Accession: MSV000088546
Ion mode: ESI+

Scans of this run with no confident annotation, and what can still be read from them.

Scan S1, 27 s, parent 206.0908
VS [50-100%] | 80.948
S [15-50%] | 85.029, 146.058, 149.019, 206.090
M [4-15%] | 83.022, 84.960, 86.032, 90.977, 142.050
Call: Fragments with one fitting formula: 85.029 C4H5O2+. No formula scored well. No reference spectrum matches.

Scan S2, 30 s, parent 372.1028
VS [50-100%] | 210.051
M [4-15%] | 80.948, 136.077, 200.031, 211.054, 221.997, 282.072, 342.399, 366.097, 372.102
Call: Mass differences fit C6H10O5 to 210.051. Tentative formulas, best first: C18H18N3O4S+ (score 0.09, explains 63%). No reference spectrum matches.

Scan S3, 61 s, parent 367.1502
VS [50-100%] | 188.071 [C11H10NO2+], 229.097 [C13H13N2O2+]
S [15-50%] | 130.066 [C9H8N+], 144.081 [C10H10N+], 146.060 [C9H8NO+], 156.081 [C11H10N+], 202.087 [C12H12NO2+], 331.128, 332.113 [C17H18NO6+ (H2O + NH3 lost)], 349.140 [C17H21N2O6+ (H2O lost)]
Call: Likely 1-beta-D-Glucopyranosyl-L-tryptophan, NC(Cc1cn(C2OC(CO)C(O)C(O)C2O)c2ccccc12)C(=O)O or a close isomer (C17H22N2O7, [M+H]+). Confidence 0.84.
Possible structures for C17H22N2O7 [M+H]+ (probability): Tryptophan 2-C-mannoside, NC(Cc1c(C2OC(CO)C(O)C(O)C2O)[nH]c2ccccc12)C(=O)O (30%); 1-beta-D-Glucopyranosyl-L-tryptophan, NC(Cc1cn(C2OC(CO)C(O)C(O)C2O)c2ccccc12)C(=O)O (22%); O=C(O)C1Cc2c([nH]c3ccccc23)C(C(O)C(O)C(O)C(O)CO)N1 (3%); something else (45%)

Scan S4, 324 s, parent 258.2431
VS [50-100%] | 230.248 [C14H32NO+ (CO lost)], 258.243 [C15H32NO2+ precursor]
S [15-50%] | 240.232 [C15H30NO+ (H2O lost)]
M [4-15%] | 57.070 [C4H9+], 62.060 [C2H8NO+], 71.086 [C5H11+], 72.045 [C3H6NO+], 154.970, 212.238 [C14H30N+ (CH2O2 lost)], 231.251
Call: C15H32NO2+; most likely C15H31NO2 as [M+H]+. No structure assigned. A better scan would help confirm this. Confidence 0.88.
